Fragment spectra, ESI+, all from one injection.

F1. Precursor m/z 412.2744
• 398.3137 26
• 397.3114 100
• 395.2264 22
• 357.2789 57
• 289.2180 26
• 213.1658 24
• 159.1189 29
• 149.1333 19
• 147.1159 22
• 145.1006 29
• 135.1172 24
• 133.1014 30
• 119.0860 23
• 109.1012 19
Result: Best ion formula, uncertain: C22H38NO6+. Possibly formed in the source. Estimated probability 0.71. Retention 6.4 min.
Assigned peaks: 109.1012 = C8H13+; 119.0860 = C9H11+; 133.1014 = C10H13+; 135.1172 = C10H15+; 145.1006 = C11H13+; 147.1159 = C11H15+; 149.1333 = C11H17+; 159.1189 = C12H15+; 213.1658 = C16H21+ (loss of C6H17NO6); 289.2180 = C19H29O2+ (loss of C3H9NO4)

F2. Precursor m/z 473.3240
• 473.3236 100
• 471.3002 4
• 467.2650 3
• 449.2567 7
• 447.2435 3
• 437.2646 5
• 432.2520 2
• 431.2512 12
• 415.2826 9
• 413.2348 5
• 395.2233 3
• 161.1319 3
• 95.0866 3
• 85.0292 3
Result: Best ion formula, uncertain: C27H46NaO5+. A better scan would help confirm this. Retention 6.4 min.

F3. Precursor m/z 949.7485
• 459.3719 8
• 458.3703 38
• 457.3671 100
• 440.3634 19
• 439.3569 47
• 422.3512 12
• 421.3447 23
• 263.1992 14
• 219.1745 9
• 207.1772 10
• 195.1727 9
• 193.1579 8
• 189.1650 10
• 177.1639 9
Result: Best ion formula, uncertain: C60H101O8+. Estimated probability 0.75. Retention 6.7 min.
Assigned peaks: 177.1639 = C13H21+; 189.1650 = C14H21+; 193.1579 = C13H21O+; 195.1727 = C13H23O+; 207.1772 = C14H23O+; 219.1745 = C15H23O+; 263.1992 = C17H27O2+; 421.3447 = C30H45O+; 439.3569 = C30H47O2+; 457.3671 = C30H49O3+

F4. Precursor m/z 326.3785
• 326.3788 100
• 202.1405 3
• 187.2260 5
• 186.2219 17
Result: Likely Didecyl-dimethylammonium, CCCCCCCCCC[N+](C)(C)CCCCCCCCCC or a close isomer (C22H48N, [M]+). Estimated probability 0.71. Retention 7.5 min.
Assigned peaks: 186.2219 = C12H28N+ (loss of C10H20); 326.3788 = C22H48N+ (precursor)
Chance of each structure for C22H48N [M]+: 0.71 Didecyl-dimethylammonium, CCCCCCCCCC[N+](C)(C)CCCCCCCCCC; 0.29 other

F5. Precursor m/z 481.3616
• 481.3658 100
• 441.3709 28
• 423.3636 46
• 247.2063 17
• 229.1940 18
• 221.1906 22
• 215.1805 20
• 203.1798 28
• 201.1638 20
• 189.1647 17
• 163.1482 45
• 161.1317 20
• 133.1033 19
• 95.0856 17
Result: Ion C30H50NaO3+, likely [M+Na]+ of C30H50O3; structure open. Estimated probability 0.86. Retention 7.5 min.
Assigned peaks: 95.0856 = C7H11+; 133.1033 = C10H13+; 163.1482 = C12H19+; 189.1647 = C14H21+; 215.1805 = C16H23+; 481.3658 = C30H50NaO3+ (precursor)

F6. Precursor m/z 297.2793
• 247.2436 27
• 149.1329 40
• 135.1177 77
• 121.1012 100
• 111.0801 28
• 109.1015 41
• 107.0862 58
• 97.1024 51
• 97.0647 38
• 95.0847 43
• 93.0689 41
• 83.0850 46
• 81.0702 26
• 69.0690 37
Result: Ion C19H37O2+, likely [M+H]+ of C19H36O2; structure open. Estimated probability 0.82. Retention 8.4 min.
Assigned peaks: 69.0690 = C5H9+; 81.0702 = C6H9+; 83.0850 = C6H11+; 93.0689 = C7H9+; 95.0847 = C7H11+; 97.0647 = C6H9O+; 97.1024 = C7H13+; 107.0862 = C8H11+ (loss of C11H26O2); 109.1015 = C8H13+ (loss of C11H24O2); 111.0801 = C7H11O+ (loss of C12H26O); 121.1012 = C9H13+ (loss of C10H24O2); 135.1177 = C10H15+ (loss of C9H22O2); 149.1329 = C11H17+ (loss of C8H20O2); 247.2436 = C18H31+ (loss of CH6O2)

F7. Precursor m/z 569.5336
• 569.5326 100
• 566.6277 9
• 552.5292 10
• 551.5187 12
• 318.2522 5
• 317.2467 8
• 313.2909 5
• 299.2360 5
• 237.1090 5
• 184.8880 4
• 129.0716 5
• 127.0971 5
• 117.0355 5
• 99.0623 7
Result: Best ion formula, uncertain: C39H69O2+. A better scan would help confirm this. Estimated probability 0.70. Retention 8.6 min.
Assigned peaks: 117.0355 = C8H5O+; 129.0716 = C10H9+; 299.2360 = C21H31O+; 313.2909 = C23H37+; 317.2467 = C21H33O2+; 551.5187 = C39H67O+ (loss of H2O); 569.5326 = C39H69O2+ (precursor)

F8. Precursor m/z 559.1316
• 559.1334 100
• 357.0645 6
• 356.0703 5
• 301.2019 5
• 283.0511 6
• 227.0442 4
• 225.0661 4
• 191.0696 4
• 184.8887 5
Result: Reads as siloxane background ion. A better scan would help confirm this. Estimated probability 0.93. Retention 8.6 min.

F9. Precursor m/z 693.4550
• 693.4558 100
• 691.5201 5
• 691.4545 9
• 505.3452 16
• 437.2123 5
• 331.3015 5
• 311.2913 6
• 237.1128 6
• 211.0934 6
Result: Best ion formula, uncertain: C37H66NaO10+. Retention 9.2 min.
Assigned peaks: 211.0934 = C9H16NaO4+; 437.2123 = C21H34NaO8+; 505.3452 = C28H50NaO6+ (loss of C9H16O4); 693.4558 = C37H66NaO10+ (precursor)

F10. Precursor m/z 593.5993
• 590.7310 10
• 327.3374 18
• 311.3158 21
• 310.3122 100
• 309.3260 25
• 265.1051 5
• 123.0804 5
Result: Likely CCCCCCCCCCCCCCCCCC(=O)NCCNC(=O)CCCCCCCCCCCCCCCCC or a close isomer (C38H76N2O2, [M+H]+). Estimated probability 0.75. Retention 9.5 min.
Assigned peaks: 123.0804 = C8H11O+; 309.3260 = C20H41N2+; 310.3122 = C20H40NO+; 327.3374 = C20H43N2O+
Chance of each structure for C38H76N2O2 [M+H]+: 0.75 CCCCCCCCCCCCCCCCCC(=O)NCCNC(=O)CCCCCCCCCCCCCCCCC; 0.25 other

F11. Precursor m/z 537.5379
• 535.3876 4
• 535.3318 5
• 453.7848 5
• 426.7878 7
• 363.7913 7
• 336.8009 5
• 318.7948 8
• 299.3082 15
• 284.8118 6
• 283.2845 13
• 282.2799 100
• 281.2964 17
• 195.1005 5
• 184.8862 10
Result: [M+H]+ of C34H68N2O2; a weak lead is N-[2-(hexadecanoylamino)ethyl]hexadecanamide, CCCCCCCCCCCCCCCC(=O)NCCNC(=O)CCCCCCCCCCCCCCC or something close to it. Estimated probability 0.62. Retention 9.7 min.
Assigned peaks: 281.2964 = C18H37N2+; 282.2799 = C18H36NO+; 299.3082 = C18H39N2O+
Chance of each structure for C34H68N2O2 [M+H]+: 0.62 N-[2-(hexadecanoylamino)ethyl]hexadecanamide, CCCCCCCCCCCCCCCC(=O)NCCNC(=O)CCCCCCCCCCCCCCC; 0.38 other

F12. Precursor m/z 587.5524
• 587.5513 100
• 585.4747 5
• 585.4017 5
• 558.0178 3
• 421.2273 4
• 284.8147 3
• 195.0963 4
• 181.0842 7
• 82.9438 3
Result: Composition C36H72N2NaO2+; not identified further. This ion alone may not settle the call. Retention 10.1 min.

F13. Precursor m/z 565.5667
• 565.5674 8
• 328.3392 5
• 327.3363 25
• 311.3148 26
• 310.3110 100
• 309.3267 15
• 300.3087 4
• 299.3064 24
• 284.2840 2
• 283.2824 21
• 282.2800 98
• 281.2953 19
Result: Likely N-[2-(hexadecanoylamino)ethyl]octadecanamide, CCCCCCCCCCCCCCCCCC(=O)NCCNC(=O)CCCCCCCCCCCCCCC or a close isomer (C36H72N2O2, [M+H]+). Estimated probability 0.73. Retention 10.2 min.
Assigned peaks: 281.2953 = C18H37N2+; 282.2800 = C18H36NO+; 299.3064 = C18H39N2O+; 309.3267 = C20H41N2+; 310.3110 = C20H40NO+; 327.3363 = C20H43N2O+; 565.5674 = C36H73N2O2+ (precursor)
Chance of each structure for C36H72N2O2 [M+H]+: 0.73 N-[2-(hexadecanoylamino)ethyl]octadecanamide, CCCCCCCCCCCCCCCCCC(=O)NCCNC(=O)CCCCCCCCCCCCCCC; 0.27 other

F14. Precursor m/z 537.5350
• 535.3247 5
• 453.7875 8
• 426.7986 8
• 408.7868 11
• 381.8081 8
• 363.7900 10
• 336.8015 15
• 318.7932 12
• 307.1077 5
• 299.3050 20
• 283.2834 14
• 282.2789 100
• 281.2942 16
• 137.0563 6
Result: [M+H]+ of C34H68N2O2; a weak lead is N-[2-(hexadecanoylamino)ethyl]hexadecanamide, CCCCCCCCCCCCCCCC(=O)NCCNC(=O)CCCCCCCCCCCCCCC or something close to it. Estimated probability 0.64. Retention 10.3 min.
Assigned peaks: 281.2942 = C18H37N2+; 282.2789 = C18H36NO+; 299.3050 = C18H39N2O+
Chance of each structure for C34H68N2O2 [M+H]+: 0.64 N-[2-(hexadecanoylamino)ethyl]hexadecanamide, CCCCCCCCCCCCCCCC(=O)NCCNC(=O)CCCCCCCCCCCCCCC; 0.36 other

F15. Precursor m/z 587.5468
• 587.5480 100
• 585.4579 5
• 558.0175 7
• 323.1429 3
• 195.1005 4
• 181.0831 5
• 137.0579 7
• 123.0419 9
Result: Best ion formula, uncertain: C36H72N2NaO2+. This ion alone may not settle the call. Retention 10.5 min.

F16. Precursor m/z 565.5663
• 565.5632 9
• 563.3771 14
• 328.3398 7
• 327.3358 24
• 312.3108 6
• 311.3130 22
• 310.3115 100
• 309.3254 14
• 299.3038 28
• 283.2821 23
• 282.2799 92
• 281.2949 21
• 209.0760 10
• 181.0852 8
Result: Likely N-[2-(hexadecanoylamino)ethyl]octadecanamide, CCCCCCCCCCCCCCCCCC(=O)NCCNC(=O)CCCCCCCCCCCCCCC or a close isomer (C36H72N2O2, [M+H]+). Estimated probability 0.72. Retention 10.8 min.
Assigned peaks: 281.2949 = C18H37N2+; 282.2799 = C18H36NO+; 299.3038 = C18H39N2O+; 309.3254 = C20H41N2+; 310.3115 = C20H40NO+; 327.3358 = C20H43N2O+; 565.5632 = C36H73N2O2+ (precursor)
Chance of each structure for C36H72N2O2 [M+H]+: 0.72 N-[2-(hexadecanoylamino)ethyl]octadecanamide, CCCCCCCCCCCCCCCCCC(=O)NCCNC(=O)CCCCCCCCCCCCCCC; 0.28 other

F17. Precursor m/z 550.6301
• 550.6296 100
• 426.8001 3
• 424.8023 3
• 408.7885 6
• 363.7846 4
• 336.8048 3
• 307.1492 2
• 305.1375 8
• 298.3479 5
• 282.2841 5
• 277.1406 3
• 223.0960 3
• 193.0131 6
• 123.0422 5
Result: Best ion formula, uncertain: C38H80N+. Retention 10.9 min.

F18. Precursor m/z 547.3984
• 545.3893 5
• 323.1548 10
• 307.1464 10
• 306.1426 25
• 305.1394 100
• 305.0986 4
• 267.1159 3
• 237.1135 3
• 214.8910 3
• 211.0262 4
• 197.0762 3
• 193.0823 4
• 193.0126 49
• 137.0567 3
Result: Ion C33H55O6+, likely [M+H]+ of C33H54O6; structure open. Estimated probability 0.96. Retention 10.9 min.
Assigned peaks: 193.0126 = C9H5O5+; 305.1394 = C17H21O5+
Chance of each structure for C33H54O6 [M+H]+: 0.27 Tris(2-ethylhexyl)trimellitate, CCCCC(CC)COC(=O)c1ccc(C(=O)OCC(CC)CCCC)c(C(=O)OCC(CC)CCCC)c1; 0.19 trioctyl benzene-1,2,4-tricarboxylate, CCCCCCCCOC(=O)c1ccc(C(=O)OCCCCCCCC)c(C(=O)OCCCCCCCC)c1; 0.05 tris(6-methylheptyl) benzene-1,2,4-tricarboxylate, CC(C)CCCCCOC(=O)c1ccc(C(=O)OCCCCCC(C)C)c(C(=O)OCCCCCC(C)C)c1; 0.04 trioctan-2-yl benzene-1,2,4-tricarboxylate, CCCCCCC(C)OC(=O)c1ccc(C(=O)OC(C)CCCCCC)c(C(=O)OC(C)CCCCCC)c1; 0.45 other

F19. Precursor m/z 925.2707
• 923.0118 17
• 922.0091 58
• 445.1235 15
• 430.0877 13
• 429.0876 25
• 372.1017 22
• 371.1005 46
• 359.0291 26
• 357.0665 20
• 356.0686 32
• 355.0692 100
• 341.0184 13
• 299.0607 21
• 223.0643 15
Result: Reads as siloxane background ion. Estimated probability 0.95. Retention 11.1 min.

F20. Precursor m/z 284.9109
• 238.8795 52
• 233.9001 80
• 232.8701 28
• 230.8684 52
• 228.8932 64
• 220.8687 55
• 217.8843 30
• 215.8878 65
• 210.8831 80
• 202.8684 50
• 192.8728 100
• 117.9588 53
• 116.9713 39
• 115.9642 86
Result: Reads as inorganic or metal-containing ion. Estimated probability 0.80. Retention 11.1 min.

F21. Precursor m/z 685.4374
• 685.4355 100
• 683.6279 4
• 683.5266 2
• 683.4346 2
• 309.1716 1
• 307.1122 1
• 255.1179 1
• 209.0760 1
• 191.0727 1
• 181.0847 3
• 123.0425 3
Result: Best ion formula, uncertain: C42H63NaO4P+. A better scan would help confirm this. Retention 11.4 min.

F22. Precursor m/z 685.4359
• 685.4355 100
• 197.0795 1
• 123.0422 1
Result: Best ion formula, uncertain: C42H63NaO4P+. A better scan would help confirm this. Retention 11.4 min.

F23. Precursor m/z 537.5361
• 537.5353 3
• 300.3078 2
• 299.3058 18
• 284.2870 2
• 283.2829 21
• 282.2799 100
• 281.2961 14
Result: [M+H]+ of C34H68N2O2; a weak lead is N-[2-(hexadecanoylamino)ethyl]hexadecanamide, CCCCCCCCCCCCCCCC(=O)NCCNC(=O)CCCCCCCCCCCCCCC or something close to it. Estimated probability 0.68. Retention 11.7 min.
Assigned peaks: 281.2961 = C18H37N2+; 282.2799 = C18H36NO+; 299.3058 = C18H39N2O+; 537.5353 = C34H69N2O2+ (precursor)
Chance of each structure for C34H68N2O2 [M+H]+: 0.68 N-[2-(hexadecanoylamino)ethyl]hexadecanamide, CCCCCCCCCCCCCCCC(=O)NCCNC(=O)CCCCCCCCCCCCCCC; 0.32 other

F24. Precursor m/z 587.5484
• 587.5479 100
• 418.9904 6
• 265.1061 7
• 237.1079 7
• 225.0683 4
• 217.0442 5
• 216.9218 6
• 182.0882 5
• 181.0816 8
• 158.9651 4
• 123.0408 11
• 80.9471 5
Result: Best ion formula, uncertain: C36H72N2NaO2+. This ion alone may not settle the call. Retention 11.7 min.

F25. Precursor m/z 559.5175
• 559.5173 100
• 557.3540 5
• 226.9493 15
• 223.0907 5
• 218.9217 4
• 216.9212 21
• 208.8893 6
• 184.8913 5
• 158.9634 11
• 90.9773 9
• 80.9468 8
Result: Reads as inorganic or metal-containing ion. Estimated probability 0.80. Retention 12.1 min.

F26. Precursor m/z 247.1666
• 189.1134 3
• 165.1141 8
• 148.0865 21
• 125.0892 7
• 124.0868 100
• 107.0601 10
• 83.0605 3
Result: Best ion formula, uncertain: C12H19N6+. Estimated probability 0.74. Retention 12.2 min.
Assigned peaks: 107.0601 = C6H7N2+ (loss of C6H12N4); 124.0868 = C6H10N3+ (loss of C6H9N3); 148.0865 = C8H10N3+ (loss of C4H9N3); 165.1141 = C8H13N4+ (loss of C4H6N2)

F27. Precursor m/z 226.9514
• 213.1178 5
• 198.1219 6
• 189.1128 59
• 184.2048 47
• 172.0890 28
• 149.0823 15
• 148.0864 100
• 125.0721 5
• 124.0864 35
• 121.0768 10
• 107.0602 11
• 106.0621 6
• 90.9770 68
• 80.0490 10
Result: Reads as inorganic or metal-containing ion. A better scan would help confirm this. Estimated probability 0.78. Retention 12.2 min.

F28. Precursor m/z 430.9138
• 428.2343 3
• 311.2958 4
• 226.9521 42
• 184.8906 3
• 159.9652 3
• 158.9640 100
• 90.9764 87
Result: Reads as inorganic or metal-containing ion. Estimated probability 0.80. Retention 12.2 min.

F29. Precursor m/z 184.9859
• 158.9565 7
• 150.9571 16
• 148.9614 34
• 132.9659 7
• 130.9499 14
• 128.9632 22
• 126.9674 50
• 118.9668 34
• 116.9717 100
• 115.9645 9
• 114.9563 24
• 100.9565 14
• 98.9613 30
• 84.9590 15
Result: Reads as inorganic or metal-containing ion. Estimated probability 0.80. Retention 12.3 min.

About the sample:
Source: Acinonyx jubatus
Mass spectrometer: maXis
Preparation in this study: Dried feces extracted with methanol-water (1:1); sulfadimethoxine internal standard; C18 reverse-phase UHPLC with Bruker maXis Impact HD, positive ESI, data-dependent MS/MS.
Material: feces
Treatment: original diet (Special Beef)
Health: healthy
Method: C18 positive ESI maXis
Title: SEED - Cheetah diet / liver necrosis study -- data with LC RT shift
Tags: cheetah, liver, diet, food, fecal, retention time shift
